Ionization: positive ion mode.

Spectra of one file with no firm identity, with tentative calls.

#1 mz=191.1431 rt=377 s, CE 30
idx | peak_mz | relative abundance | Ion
1 | 191.143 | 999 | precursor
2 | 135.080 | 25 | C9H11O+ (loss of C4H8)
3 | 121.101 | 24 | C9H13+ (loss of C4H6O)
4 | 133.101 | 23 | C10H13+ (loss of C3H6O)
5 | 147.117 | 19 | C11H15+ (loss of C2H4O)
6 | 97.065 | 19 | C6H9O+ (loss of C7H10)
7 | 69.034 | 18 | C4H5O+ (loss of C9H14)
8 | 131.085 | 18 | C10H11+ (loss of C3H8O)
9 | 135.117 | 15 | C10H15+ (loss of C3H4O)
10 | 50.056 | 15 | 
11 | 173.133 | 13 | C13H17+ (loss of H2O)
12 | 107.086 | 12 | C8H11+ (loss of C5H8O)
13 | 145.101 | 11 | C11H13+ (loss of C2H6O)
14 | 155.077 | 11 | 
Ion C13H19O+, likely [M+H]+ of C13H18O; structure open. Confidence 0.77.
Structure candidates for C13H18O [M+H]+, most likely first: 4,8-dimethyltricyclo[3.3.3.01,5]undec-3-en-2-one, CC1=CC(=O)C23CCCC12CCC3C: 0.15; 4,8,8a-trimethyl-1,4a,5,6-tetrahydronaphthalen-2-one, CC1=CC(=O)CC2(C)C(C)=CCCC12: 0.12; 4-(2,6,6-trimethylcyclohex-2-en-1-ylidene)but-3-en-2-one, CC(=O)C=C=C1C(C)=CCCC1(C)C: 0.10; Damascenone, CC=CC(=O)C1=C(C)C=CCC1(C)C: 0.09; 4-[(E)-but-2-enylidene]-3,5,5-trimethylcyclohex-2-en-1-one, CC=CC=C1C(C)=CC(=O)CC1(C)C: 0.09; other: 0.45

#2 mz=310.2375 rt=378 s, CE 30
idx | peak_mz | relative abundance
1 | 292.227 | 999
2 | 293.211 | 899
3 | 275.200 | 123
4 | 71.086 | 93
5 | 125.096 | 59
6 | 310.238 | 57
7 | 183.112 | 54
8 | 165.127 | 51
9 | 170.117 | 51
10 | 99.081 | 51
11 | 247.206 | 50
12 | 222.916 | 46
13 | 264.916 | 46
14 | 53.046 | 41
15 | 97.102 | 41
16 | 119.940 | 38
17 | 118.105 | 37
Ion formula C18H32NO3+; adduct and structure open.

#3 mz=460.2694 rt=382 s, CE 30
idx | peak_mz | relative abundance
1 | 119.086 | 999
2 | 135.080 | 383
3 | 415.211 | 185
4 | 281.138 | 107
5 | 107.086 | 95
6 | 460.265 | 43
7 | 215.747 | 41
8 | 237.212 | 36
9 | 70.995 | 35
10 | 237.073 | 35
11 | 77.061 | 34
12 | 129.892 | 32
By mass alone: 119.086 C9H11+, 107.086 C8H11+. Formula: undetermined. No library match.

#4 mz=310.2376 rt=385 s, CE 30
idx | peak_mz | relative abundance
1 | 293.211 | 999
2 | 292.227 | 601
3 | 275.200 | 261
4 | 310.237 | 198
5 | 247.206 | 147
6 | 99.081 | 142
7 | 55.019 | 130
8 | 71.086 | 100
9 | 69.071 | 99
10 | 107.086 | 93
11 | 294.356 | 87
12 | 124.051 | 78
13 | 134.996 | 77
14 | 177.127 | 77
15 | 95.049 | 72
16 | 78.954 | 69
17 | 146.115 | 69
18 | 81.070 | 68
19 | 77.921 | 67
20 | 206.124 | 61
Ion formula C18H32NO3+; adduct and structure open.

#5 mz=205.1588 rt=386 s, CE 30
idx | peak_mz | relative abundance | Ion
1 | 205.159 | 999 | precursor
2 | 135.080 | 104 | C9H11O+ (loss of C5H10)
3 | 128.951 | 65 | 
4 | 194.982 | 51 | 
5 | 111.081 | 50 | C7H11O+ (loss of C7H10)
6 | 145.101 | 48 | C11H13+ (loss of C3H8O)
7 | 146.961 | 45 | 
8 | 147.116 | 45 | C11H15+ (loss of C3H6O)
9 | 121.101 | 34 | C9H13+ (loss of C5H8O)
10 | 176.972 | 34 | 
11 | 135.117 | 34 | C10H15+ (loss of C4H6O)
12 | 95.086 | 32 | C7H11+ (loss of C7H10O)
13 | 163.113 | 26 | C11H15O+ (loss of C3H6)
14 | 107.086 | 24 | C8H11+ (loss of C6H10O)
15 | 57.897 | 23 | 
16 | 164.972 | 21 | 
17 | 58.065 | 19 | 
Ion formula probably C14H21O+. This spectrum alone may not be enough to confirm it. Confidence 0.81.

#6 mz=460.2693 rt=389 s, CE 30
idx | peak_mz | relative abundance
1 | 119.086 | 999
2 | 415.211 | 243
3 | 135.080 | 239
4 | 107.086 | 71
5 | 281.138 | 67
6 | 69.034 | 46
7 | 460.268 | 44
Formula candidates: C26H38NO6+ (score 0.82, explains 68%). Assuming C26H38NO6+: peaks explained: 281.138 C15H21O5+, 135.080 C9H11O+, 119.086 C9H11+, 107.086 C8H11+, 69.034 C4H5O+. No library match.

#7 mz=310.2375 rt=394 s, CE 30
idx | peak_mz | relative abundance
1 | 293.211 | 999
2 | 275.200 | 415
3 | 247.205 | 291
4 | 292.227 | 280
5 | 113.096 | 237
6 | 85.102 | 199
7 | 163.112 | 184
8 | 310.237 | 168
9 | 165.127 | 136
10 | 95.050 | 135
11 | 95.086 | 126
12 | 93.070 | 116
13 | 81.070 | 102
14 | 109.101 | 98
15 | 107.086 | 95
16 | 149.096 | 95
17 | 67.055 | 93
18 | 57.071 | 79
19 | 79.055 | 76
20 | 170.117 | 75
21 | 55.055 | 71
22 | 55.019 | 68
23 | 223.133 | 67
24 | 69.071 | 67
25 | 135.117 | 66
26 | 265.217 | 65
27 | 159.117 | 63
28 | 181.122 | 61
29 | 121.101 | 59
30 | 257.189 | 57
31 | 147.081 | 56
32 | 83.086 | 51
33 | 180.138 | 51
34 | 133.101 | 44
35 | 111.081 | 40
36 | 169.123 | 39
Ion formula C18H32NO3+; adduct and structure open.

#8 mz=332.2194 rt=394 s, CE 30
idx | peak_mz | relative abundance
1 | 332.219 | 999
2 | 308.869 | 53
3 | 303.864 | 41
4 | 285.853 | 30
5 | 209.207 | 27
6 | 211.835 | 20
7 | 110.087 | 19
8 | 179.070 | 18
Ion formula C18H31NNaO3+; adduct and structure open. This ion alone may not settle the call.

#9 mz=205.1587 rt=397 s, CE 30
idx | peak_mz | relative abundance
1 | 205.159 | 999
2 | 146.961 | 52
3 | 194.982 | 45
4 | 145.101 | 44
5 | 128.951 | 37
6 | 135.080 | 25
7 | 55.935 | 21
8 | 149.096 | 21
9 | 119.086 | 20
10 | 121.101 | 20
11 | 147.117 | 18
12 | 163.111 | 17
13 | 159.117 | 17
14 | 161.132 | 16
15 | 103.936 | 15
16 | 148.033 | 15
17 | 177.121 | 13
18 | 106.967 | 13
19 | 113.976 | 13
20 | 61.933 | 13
Ion formula probably C14H21O+.

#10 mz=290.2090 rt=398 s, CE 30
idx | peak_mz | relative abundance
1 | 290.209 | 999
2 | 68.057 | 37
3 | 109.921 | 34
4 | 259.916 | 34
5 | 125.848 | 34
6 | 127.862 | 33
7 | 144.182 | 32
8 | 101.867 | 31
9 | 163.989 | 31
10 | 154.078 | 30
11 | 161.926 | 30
Ion formula C16H29NNaO2+; adduct and structure open. This ion alone may not settle the call.

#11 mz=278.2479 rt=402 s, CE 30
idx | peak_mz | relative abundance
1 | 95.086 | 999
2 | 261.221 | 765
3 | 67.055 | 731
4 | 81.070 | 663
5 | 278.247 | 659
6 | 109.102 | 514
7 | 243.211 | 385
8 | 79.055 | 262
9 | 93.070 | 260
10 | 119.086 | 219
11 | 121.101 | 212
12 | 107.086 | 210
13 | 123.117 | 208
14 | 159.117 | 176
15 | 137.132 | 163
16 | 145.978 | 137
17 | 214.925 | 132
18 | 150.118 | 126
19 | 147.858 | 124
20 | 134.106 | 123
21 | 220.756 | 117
Neutral losses: H2O + NH3 to 243.211. By mass alone: 137.132 C10H17+, 123.117 C9H15+, 121.101 C9H13+, 119.086 C9H11+, 109.102 C8H13+, 107.086 C8H11+, 95.086 C7H11+, 93.070 C7H9+, 81.070 C6H9+, 79.055 C6H7+, 67.055 C5H7+. Formula: undetermined. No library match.

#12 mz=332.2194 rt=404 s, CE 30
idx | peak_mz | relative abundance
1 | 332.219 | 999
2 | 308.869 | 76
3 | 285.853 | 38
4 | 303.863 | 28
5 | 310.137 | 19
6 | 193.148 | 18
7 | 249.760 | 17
Ion formula C18H31NNaO3+; adduct and structure open. This ion alone may not settle the call.

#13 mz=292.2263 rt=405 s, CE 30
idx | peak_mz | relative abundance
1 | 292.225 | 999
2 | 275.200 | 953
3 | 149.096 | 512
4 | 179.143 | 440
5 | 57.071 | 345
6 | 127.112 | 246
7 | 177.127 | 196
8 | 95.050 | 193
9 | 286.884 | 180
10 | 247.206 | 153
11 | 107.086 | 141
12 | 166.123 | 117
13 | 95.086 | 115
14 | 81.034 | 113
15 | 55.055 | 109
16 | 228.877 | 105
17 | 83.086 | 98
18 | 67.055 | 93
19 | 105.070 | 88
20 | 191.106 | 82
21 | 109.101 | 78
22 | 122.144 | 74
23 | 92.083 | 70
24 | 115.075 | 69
Neutral losses: NH3 to 275.200, CH3NO to 247.206. By mass alone: 166.123 C10H16NO+, 127.112 C8H15O+, 109.101 C8H13+, 107.086 C8H11+, 105.070 C8H9+, 95.086 C7H11+, 95.050 C6H7O+, 83.086 C6H11+, 81.034 C5H5O+. Formula: undetermined. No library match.

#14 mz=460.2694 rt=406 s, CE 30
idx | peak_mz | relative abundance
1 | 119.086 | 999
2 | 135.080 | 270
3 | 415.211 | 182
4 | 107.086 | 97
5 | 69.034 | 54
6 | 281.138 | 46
Formula candidates: C26H38NO6+ (score 0.88, explains 74%). Assuming C26H38NO6+: peaks explained: 135.080 C9H11O+, 119.086 C9H11+, 107.086 C8H11+, 69.034 C4H5O+. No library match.

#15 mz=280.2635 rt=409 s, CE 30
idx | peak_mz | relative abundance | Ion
1 | 95.086 | 999 | C7H11+ (loss of C11H23NO)
2 | 280.263 | 987 | precursor
3 | 81.070 | 937 | C6H9+ (loss of C12H25NO)
4 | 263.237 | 904 | 
5 | 245.226 | 889 | 
6 | 69.071 | 784 | C5H9+
7 | 109.101 | 614 | C8H13+ (loss of C10H21NO)
8 | 83.086 | 589 | C6H11+ (loss of C12H23NO)
9 | 97.102 | 427 | C7H13+ (loss of C11H21NO)
10 | 121.101 | 350 | C9H13+ (loss of C9H21NO)
11 | 67.055 | 332 | C5H7+
12 | 55.055 | 277 | C4H7+
13 | 111.117 | 251 | C8H15+ (loss of C10H19NO)
14 | 93.070 | 248 | C7H9+ (loss of C11H25NO)
15 | 123.117 | 243 | C9H15+ (loss of C9H19NO)
16 | 111.081 | 233 | C7H11O+ (loss of C11H23N)
17 | 133.101 | 232 | C10H13+ (loss of C8H21NO)
18 | 71.086 | 228 | C5H11+
19 | 107.086 | 226 | C8H11+ (loss of C10H23NO)
20 | 135.117 | 221 | C10H15+ (loss of C8H19NO)
21 | 100.076 | 201 | C5H10NO+ (loss of C13H24)
22 | 119.086 | 197 | C9H11+ (loss of C9H23NO)
23 | 57.070 | 183 | C4H9+
24 | 256.889 | 180 | 
25 | 149.023 | 179 | 
26 | 179.179 | 179 | 
27 | 175.149 | 170 | 
28 | 151.148 | 161 | 
29 | 143.047 | 159 | 
30 | 150.026 | 153 | 
31 | 149.132 | 152 | 
32 | 207.887 | 150 | 
33 | 97.065 | 133 | C6H9O+ (loss of C12H25N)
34 | 82.980 | 122 | 
A weak lead: FA 18:2 amide, C18H33NO, [M+H]+. Confidence 0.65.
